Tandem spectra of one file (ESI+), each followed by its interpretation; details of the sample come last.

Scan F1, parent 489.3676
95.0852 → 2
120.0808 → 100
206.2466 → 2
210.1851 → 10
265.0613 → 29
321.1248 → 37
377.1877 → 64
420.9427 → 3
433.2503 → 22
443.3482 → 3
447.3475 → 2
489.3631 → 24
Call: C29H49N2O4+; most likely C29H48N2O4 as [M+H]+. No structure assigned. It comes off at 5.8 min.

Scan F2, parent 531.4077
85.1015 → 5 = C6H13+
90.9768 → 29
97.1011 → 4
101.0712 → 6
105.0005 → 100 = C3H5O2S+
111.1168 → 5 = C8H15+
123.0112 → 5 = C3H7O3S+
158.9640 → 17
226.9519 → 14
345.2128 → 6
Call: [M+H]+ of C30H58O5S; probably CCCCCCCCCCCCOC(=O)CCSCCC(=O)OCCCCCCC(O)CCCCC or a near isomer. Class: Carboxylic acids and derivatives. It comes off at 6.5 min.
Chance of each structure for C30H58O5S [M+H]+: Didodecyl 3,3'-sulphinylbispropionate, CCCCCCCCCCCCOC(=O)CC[S+]([O-])CCC(=O)OCCCCCCCCCCCC: 0.20; CCCCCCCCCCCCOC(=O)CCSCC(O)C(=O)OCCCCCCCCCCCC: 0.07; CCCCCCCCCCCCOC(=O)CCSCCC(=O)OCCCCCCCCCCCCO (in silico): 0.06; CCCCCCCCCCCCOC(=O)CCSCCC(=O)OCCCCCCC(O)CCCCC: 0.05; none of these: 0.62

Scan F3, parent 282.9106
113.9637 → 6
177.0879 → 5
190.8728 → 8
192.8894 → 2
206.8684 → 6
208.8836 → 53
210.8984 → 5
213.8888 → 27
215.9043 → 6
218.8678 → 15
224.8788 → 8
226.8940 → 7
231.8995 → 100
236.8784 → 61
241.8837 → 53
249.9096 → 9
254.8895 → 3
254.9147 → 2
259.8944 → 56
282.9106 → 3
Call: Likely inorganic or metal-containing ion. It comes off at 7.8 min.

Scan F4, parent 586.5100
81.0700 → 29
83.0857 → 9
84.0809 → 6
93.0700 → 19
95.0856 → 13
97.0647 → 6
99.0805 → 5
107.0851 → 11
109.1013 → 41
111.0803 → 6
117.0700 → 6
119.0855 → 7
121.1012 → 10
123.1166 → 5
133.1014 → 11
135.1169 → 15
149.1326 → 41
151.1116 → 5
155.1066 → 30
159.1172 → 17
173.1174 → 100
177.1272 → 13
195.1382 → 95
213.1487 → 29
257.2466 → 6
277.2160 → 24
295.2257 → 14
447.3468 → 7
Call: Small ions: 159.1172 C12H15+, 149.1326 C11H17+, 135.1169 C10H15+, 133.1014 C10H13+, 123.1166 C9H15+, 121.1012 C9H13+, 119.0855 C9H11+, 117.0700 C9H9+, 109.1013 C8H13+, 107.0851 C8H11+, 95.0856 C7H11+, 93.0700 C7H9+, 84.0809 C5H10N+, 83.0857 C6H11+, 81.0700 C6H9+. It comes off at 6.2 min.

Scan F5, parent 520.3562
148.1216 → 2
251.0464 → 40 = C12H12O4P+
257.7824 → 3
307.1082 → 60 = C16H20O4P+
363.1722 → 100 = C20H28O4P+
419.2346 → 39 = C24H36O4P+
475.2969 → 15 = C28H44O4P+
486.7151 → 2
520.3500 → 4 = C30H51NO4P+ precursor
Call: Tentatively bis(2,4-ditert-butylphenyl) ethyl phosphate, CCOP(=O)(Oc1ccc(C(C)(C)C)cc1C(C)(C)C)Oc1ccc(C(C)(C)C)cc1C(C)(C)C (C30H47O4P, [M+NH4]+). It comes off at 6.0 min.
Chance of each structure for C30H47O4P [M+NH4]+: bis(2,4-ditert-butylphenyl) ethyl phosphate, CCOP(=O)(Oc1ccc(C(C)(C)C)cc1C(C)(C)C)Oc1ccc(C(C)(C)C)cc1C(C)(C)C: 0.65; none of these: 0.35

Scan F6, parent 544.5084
81.0700 → 3
93.0700 → 3
94.0652 → 11 = C6H8N+
95.0856 → 3
107.0854 → 5 = C8H11+
121.1009 → 3
215.0482 → 2
250.2523 → 4 = C17H32N+
262.2528 → 100 = C18H32N+
280.2633 → 15 = C18H34NO+
453.4556 → 2
544.5024 → 3 = C36H66NO2+ precursor
Call: Tentatively the lipid Cer 36:3;O2 (C36H67NO3, [M+H-H2O]+). It comes off at 7.1 min.

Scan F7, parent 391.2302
87.0443 → 8 = C4H7O2+
92.0768 → 2
124.0084 → 2
149.0237 → 4 = C8H5O3+
166.9636 → 2
177.0884 → 62 = C7H9N6+
188.0911 → 3 = C8H14NO4+
207.0992 → 39 = C8H11N6O+
251.0276 → 2
254.0714 → 2
261.2608 → 2
283.1521 → 15 = C13H21N3O4+•
391.2309 → 100 = C15H31N6O6+ precursor
Call: Tentatively Hexa(methoxymethyl)melamine, COCN(COC)c1nc(N(COC)COC)nc(N(COC)COC)n1 (C15H30N6O6, [M+H]+). Class: Organonitrogen compounds. It comes off at 6.2 min.
Chance of each structure for C15H30N6O6 [M+H]+: Hexa(methoxymethyl)melamine, COCN(COC)c1nc(N(COC)COC)nc(N(COC)COC)n1: 0.51; none of these: 0.49

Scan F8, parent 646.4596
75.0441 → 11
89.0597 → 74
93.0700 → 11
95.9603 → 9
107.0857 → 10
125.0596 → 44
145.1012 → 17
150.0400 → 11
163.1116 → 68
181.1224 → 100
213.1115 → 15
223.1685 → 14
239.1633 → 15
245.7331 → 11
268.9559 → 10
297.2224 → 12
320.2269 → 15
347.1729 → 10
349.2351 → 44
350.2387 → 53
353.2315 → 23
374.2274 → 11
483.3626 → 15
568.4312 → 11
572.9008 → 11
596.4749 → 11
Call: Small ions: 145.1012 C11H13+, 107.0857 C8H11+, 93.0700 C7H9+, 89.0597 C4H9O2+, 75.0441 C3H7O2+. Possible markers: 89.0597 (polyethylene glycol unit). It comes off at 5.8 min.

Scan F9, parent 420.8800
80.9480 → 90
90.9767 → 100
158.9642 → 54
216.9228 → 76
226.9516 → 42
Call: Likely inorganic or metal-containing ion. It comes off at 7.7 min.

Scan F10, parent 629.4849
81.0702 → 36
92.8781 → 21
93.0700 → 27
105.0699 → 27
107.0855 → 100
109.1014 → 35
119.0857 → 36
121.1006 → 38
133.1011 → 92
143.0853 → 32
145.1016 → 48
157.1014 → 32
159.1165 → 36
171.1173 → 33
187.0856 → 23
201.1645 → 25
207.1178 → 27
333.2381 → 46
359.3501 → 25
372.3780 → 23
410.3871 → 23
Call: Small ions: 171.1173 C13H15+, 159.1165 C12H15+, 157.1014 C12H13+, 145.1016 C11H13+, 143.0853 C11H11+, 133.1011 C10H13+, 121.1006 C9H13+, 119.0857 C9H11+, 109.1014 C8H13+, 107.0855 C8H11+, 105.0699 C8H9+, 93.0700 C7H9+, 81.0702 C6H9+. Tentative formulas, best first: C33H65N4O7+ (score 0.08, explains 96%). It comes off at 6.0 min.

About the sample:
Source: Zea mays
Mass spectrometer: Q-Exactive
Preparation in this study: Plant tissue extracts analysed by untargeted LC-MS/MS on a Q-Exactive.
Treatment: uninoculated control
Time: time point T1
Material: seed
Dataset: Corn Time Laps II
